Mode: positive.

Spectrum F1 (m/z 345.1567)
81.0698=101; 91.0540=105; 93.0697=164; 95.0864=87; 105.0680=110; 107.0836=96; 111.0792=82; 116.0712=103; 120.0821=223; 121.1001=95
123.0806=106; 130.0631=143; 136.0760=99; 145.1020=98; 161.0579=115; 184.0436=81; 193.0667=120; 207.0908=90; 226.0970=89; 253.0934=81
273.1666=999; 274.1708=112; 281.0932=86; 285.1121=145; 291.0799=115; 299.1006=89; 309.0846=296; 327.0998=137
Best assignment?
Low-mass fragments fit 116.0712 C5H10NO2+, 95.0864 C7H11+, 93.0697 C7H9+, 91.0540 C7H7+, 81.0698 C6H9+. Formula: undetermined. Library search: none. RT = 236 s

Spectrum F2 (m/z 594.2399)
86.0966=150 C5H12N+; 116.0706=169 C5H10NO2+; 120.0807=303; 126.0218=240 C2H8NO3S+; 136.0764=210 C8H10NO+; 188.0914=723 C8H14NO4+; 190.1074=125 C8H16NO4+; 208.0638=323 C7H14NO4S+; 215.1033=113; 227.1418=213 C16H19O+
229.1587=94 C16H21O+; 253.1580=170 C18H21O+; 263.1389=375; 283.1479=151; 301.1748=663; 302.1796=101; 317.2267=171; 329.1703=254; 335.2363=999; 336.2408=243
337.2518=88; 353.2478=197; 460.2510=623; 461.2555=205; 462.2631=86; 478.2621=902; 479.2648=309; 480.2617=85
What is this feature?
Ion C26H44NO10S2+, likely [M+H]+ of C26H43NO10S2; structure open. (p = 0.81). RT = 239 s.
Structure candidates for C26H43NO10S2 [M+H]+, most likely first: CC(CCC(=O)NCCS(=O)(=O)O)C1CCC2C3C(=O)CC4CC(OS(=O)(=O)O)CCC4(C)C3CC(O)C12C (in silico) 0.04; CC(CCC(=O)NCCS(=O)(=O)O)C1CCC2C3C(OS(=O)(=O)O)CC4CC(=O)CCC4(C)C3CC(O)C12C (in silico) 0.03; CC(CCC(=O)NCCS(=O)(=O)O)C1CCC2C3C(O)CC4CC(=O)CCC4(C)C3CC(OS(=O)(=O)O)C12C (in silico) 0.03; something else 0.90

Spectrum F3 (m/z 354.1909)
91.0538=90 C7H7+; 110.0705=257; 120.0800=100; 121.0619=113; 121.0994=118 C9H13+; 123.0453=118; 123.0806=90 C8H11O+; 135.0788=184 C9H11O+; 137.0596=135 C8H9O2+; 139.0405=98
143.0859=141 C11H11+; 145.1005=120 C11H13+; 157.0653=102 C11H9O+; 159.0855=144; 171.0778=125; 185.0945=119 C13H13O+; 185.1306=357 C14H17+; 187.0745=96 C12H11O2+; 211.1120=202 C15H15O+; 213.1271=999 C15H17O+
214.1331=88; 217.0891=104; 227.1068=345 C15H15O2+; 229.1206=500 C15H17O2+; 231.1389=95 C15H19O2+; 289.1942=104; 290.1774=124; 352.2330=97
Best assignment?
Composition C18H28NO6+; not identified further. A better scan would help confirm this. (p = 0.96). RT = 239 s

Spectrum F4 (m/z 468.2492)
110.0710=49 C5H8N3+; 120.0805=21; 156.0768=93 C6H10N3O2+; 166.0869=46 C9H12NO2+; 180.1024=29; 212.1323=22; 263.0808=30; 271.1442=37; 283.1439=23; 285.1604=204
286.1664=35; 343.1644=182 C19H23N2O4+; 344.1726=999; 345.1775=392; 346.1811=49; 466.2911=52; 468.2487=186 C26H34N3O5+ (precursor)
Annotation?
Best ion formula, uncertain: C26H34N3O5+. The call may need more than this one scan. (p = 0.66). RT = 240 s

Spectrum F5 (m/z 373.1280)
86.0950=69; 109.1019=84 C8H13+; 110.0718=79; 120.0802=77; 131.0850=96 C10H11+; 133.1006=83 C10H13+; 137.0567=123; 149.0575=72; 149.0937=73; 161.0947=69 C11H13O+
161.1317=67 C12H17+; 167.1035=68; 170.0625=127; 187.1476=97; 211.1114=138 C15H15O+; 227.1059=120 C15H15O2+; 228.0472=263; 229.1212=254 C15H17O2+; 253.0883=116; 270.1982=67
271.0960=357 C16H15O4+; 281.0793=301 C17H13O4+; 282.0847=72; 285.1129=156 C17H17O4+; 298.0840=101; 313.1075=999 C18H17O5+; 314.1097=244; 355.1178=384 C20H19O6+
Which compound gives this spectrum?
Best ion formula, uncertain: C20H21O7+. (p = 0.53). RT = 242 s

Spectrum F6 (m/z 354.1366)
86.0958=25; 105.0342=30; 129.0711=22; 133.0990=30; 137.0595=82 C8H9O2+; 145.0308=23; 157.0636=28; 159.1174=20; 181.0638=22; 199.1095=21
200.0822=32; 211.1110=328 C15H15O+; 212.1157=47; 227.1066=442 C15H15O2+; 228.1112=59; 229.1220=999 C15H17O2+; 230.1252=113; 308.0699=28; 335.2336=54; 351.0866=20
Best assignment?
Best ion formula, uncertain: C17H24NO5S+. (p = 0.57). RT = 242 s

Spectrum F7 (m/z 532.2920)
86.0971=118 C5H12N+; 120.0819=151; 126.0220=449 C2H8NO3S+; 147.1150=115 C11H15+; 148.0044=171 C4H6NO3S+; 159.0927=152; 159.1158=133 C12H15+; 171.1154=146 C13H15+; 173.1318=165 C13H17+; 197.1319=220 C15H17+
199.1478=179 C15H19+; 213.1626=117 C16H21+; 215.1404=134 C15H19O+; 224.0568=123 C7H14NO5S+; 227.1779=151 C17H23+; 253.1944=300 C19H25+; 259.1069=118; 307.2431=422; 335.2363=380; 336.2430=149
350.1375=134; 353.2473=132; 404.2885=129; 451.3272=260; 460.2490=201 C26H38NO4S+; 478.2611=999 C26H40NO5S+; 479.2661=316; 486.2675=149
Annotation?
Ion C26H46NO8S+, likely [M+H]+ of C26H45NO8S; structure open. (p = 0.89). RT = 258 s.
Structure candidates for C26H45NO8S [M+H]+, most likely first: CC(CC(O)C(=O)NCCS(=O)(=O)O)C1CCC2C3C(O)CC4CC(O)CCC4(C)C3CC(O)C12C 0.45; CC(CC(O)C(=O)NCCS(=O)(=O)O)C1CC(O)C2C3C(O)CC4CC(O)CCC4(C)C3CCC12C 0.07; something else 0.48

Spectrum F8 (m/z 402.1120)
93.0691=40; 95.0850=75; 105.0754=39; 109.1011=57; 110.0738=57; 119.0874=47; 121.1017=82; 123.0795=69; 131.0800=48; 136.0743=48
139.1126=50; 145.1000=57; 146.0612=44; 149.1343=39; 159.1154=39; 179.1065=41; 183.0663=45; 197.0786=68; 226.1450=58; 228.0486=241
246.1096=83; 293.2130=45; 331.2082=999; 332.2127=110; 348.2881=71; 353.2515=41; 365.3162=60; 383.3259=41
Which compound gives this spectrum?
Low-mass fragments fit 121.1017 C9H13+, 109.1011 C8H13+. Formula: undetermined. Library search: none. RT = 260 s

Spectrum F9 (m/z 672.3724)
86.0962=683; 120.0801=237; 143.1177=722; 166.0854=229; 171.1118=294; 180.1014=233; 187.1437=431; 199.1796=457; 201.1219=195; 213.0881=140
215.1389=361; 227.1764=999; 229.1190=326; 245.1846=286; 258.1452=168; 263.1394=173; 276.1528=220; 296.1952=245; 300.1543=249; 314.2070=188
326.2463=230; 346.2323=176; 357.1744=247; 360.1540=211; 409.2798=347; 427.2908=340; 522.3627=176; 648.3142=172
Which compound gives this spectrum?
Low-mass fragments fit 86.0962 C5H12N+. Formula: undetermined. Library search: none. RT = 261 s

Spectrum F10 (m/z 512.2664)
105.0688=101 C8H9+; 107.0847=113 C8H11+; 126.0216=999 C2H8NO3S+; 143.0848=94 C11H11+; 145.1004=149 C11H13+; 147.1175=121 C11H15+; 159.1163=145 C12H15+; 161.1321=112 C12H17+; 173.1309=108 C13H17+; 175.1113=128 C12H15O+
180.1007=446 C10H14NO2+; 181.1053=136; 199.1474=105 C15H19+; 208.0642=218 C7H14NO4S+; 211.1466=131 C16H19+; 305.2250=154 C23H29+; 323.2353=299 C23H31O+; 333.2191=165 C24H29O+; 335.2361=94; 345.1422=112
351.2300=276 C24H31O2+; 369.2440=225; 387.2526=254; 448.2516=183 C25H38NO4S+; 466.2591=143 C25H40NO5S+; 476.2446=105 C26H38NO5S+; 477.2491=104; 494.2559=150 C26H40NO6S+
Annotation?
Ion C26H42NO7S+, likely [M+H]+ of C26H41NO7S; structure open. (p = 0.81). RT = 262 s

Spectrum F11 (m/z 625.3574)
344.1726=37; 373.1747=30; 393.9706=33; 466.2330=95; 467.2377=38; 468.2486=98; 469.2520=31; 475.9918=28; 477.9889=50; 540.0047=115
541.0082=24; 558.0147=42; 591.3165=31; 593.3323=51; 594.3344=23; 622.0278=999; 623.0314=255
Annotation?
Best ion formula, uncertain: C40H49O6+. Another ion of the same compound would help confirm this. Much of the strong signal is not assigned to this ion. RT = 264 s

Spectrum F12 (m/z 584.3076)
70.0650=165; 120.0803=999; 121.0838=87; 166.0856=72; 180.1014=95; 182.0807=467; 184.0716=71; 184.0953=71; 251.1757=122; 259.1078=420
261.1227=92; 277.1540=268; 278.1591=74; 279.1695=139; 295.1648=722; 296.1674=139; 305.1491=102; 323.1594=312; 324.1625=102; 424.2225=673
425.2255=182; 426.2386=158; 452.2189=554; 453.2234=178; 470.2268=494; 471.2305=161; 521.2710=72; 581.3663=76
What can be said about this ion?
Low-mass fragments fit 70.0650 C4H8N+. Formula: undetermined. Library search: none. RT = 270 s

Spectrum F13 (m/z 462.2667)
107.0839=204 C8H11+; 109.1012=195 C8H13+; 116.0704=235 C5H10NO2+; 119.0867=272; 120.0801=612; 126.0216=999 C2H8NO3S+; 130.0488=290 C5H8NO3+; 133.1005=288 C10H13+; 145.1023=273; 148.0602=295 C5H10NO4+
157.0999=249 C12H13+; 159.1155=361 C12H15+; 169.0996=194 C13H13+; 185.1335=239; 197.1310=192 C15H17+; 199.1483=387 C15H19+; 208.0628=390 C7H14NO4S+; 209.1322=642 C16H17+; 211.1485=290 C16H19+; 213.1625=390 C16H21+
227.1429=360 C16H19O+; 227.1807=341; 293.2237=221 C22H29+; 319.2416=335; 337.2521=983; 338.2598=243; 389.2114=282 C23H33O3S+; 462.2680=859 C26H40NO4S+ (precursor)
Identity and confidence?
Best ion formula, uncertain: C26H40NO4S+. (p = 0.64). RT = 273 s

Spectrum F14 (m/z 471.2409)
95.0854=101 C7H11+; 105.0692=122 C8H9+; 107.0851=116 C8H11+; 119.0854=122 C9H11+; 121.1010=116 C9H13+; 131.0852=95 C10H11+; 133.1009=183 C10H13+; 135.1166=143 C10H15+; 145.1009=167 C11H13+; 147.1163=288 C11H15+
159.1166=373 C12H15+; 161.1324=245 C12H17+; 173.1322=167 C13H17+; 175.1476=93 C13H19+; 185.1320=95 C14H17+; 193.1223=88 C12H17O2+; 195.1374=123 C12H19O2+; 199.1483=170 C15H19+; 207.1375=103 C13H19O2+; 213.1636=179 C16H21+
227.1792=119 C17H23+; 241.1948=96 C18H25+; 247.1686=90 C16H23O2+; 319.2415=121 C21H35S+; 337.2517=308 C21H37OS+; 355.2627=999 C21H39O2S+; 356.2665=281; 373.2729=103 C24H37O3+
Annotation?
Best ion formula, uncertain: C24H39O7S+. (p = 0.74). RT = 275 s

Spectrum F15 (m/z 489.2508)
95.0873=71; 105.0688=128 C8H9+; 121.1019=94 C9H13+; 133.1007=141 C10H13+; 135.1163=93 C10H15+; 145.1004=202 C11H13+; 147.1166=227 C11H15+; 157.1010=90 C12H13+; 159.1164=308 C12H15+; 161.1333=148 C12H17+
173.1323=106 C13H17+; 175.1469=89 C13H19+; 180.1033=99; 182.0799=244; 185.1322=79 C14H17+; 199.1483=118 C15H19+; 213.1637=128 C16H21+; 227.1801=79; 251.1387=96; 295.1649=310
296.1665=75; 319.2433=71 C21H35S+; 337.2529=273 C21H37OS+; 338.2545=72; 355.2628=999 C21H39O2S+; 356.2670=286; 371.2592=117 C21H39O3S+; 373.2744=138 C21H41O3S+
Which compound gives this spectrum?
Tentatively CC(CCC(=O)O)C1CCC2C3C(OS(=O)(=O)O)C(O)C4CC(O)CCC4(C)C3CCC12C or a related isomer (C24H40O8S, [M+H]+). (p = 0.51). RT = 276 s.
Structure candidates for C24H40O8S [M+H]+, most likely first: CC(CCC(=O)O)C1CCC2C3C(OS(=O)(=O)O)C(O)C4CC(O)CCC4(C)C3CCC12C 0.36; CC(CCC(=O)O)C1CCC2C3C(O)C(O)C4CC(OS(=O)(=O)O)CCC4(C)C3CCC12C 0.13; CC(CCC(=O)O)C1CCC2C3C(O)C(OS(=O)(=O)O)C4CC(O)CCC4(C)C3CCC12C (in silico) 0.03; something else 0.48

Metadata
Organism or sample type: Mus musculus
Instrument: maXis
Preparation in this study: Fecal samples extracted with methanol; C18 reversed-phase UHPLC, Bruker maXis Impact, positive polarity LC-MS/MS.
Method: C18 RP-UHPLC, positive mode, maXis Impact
Material: feces
Extract: methanol
Data set: SEED Mouse Fecal
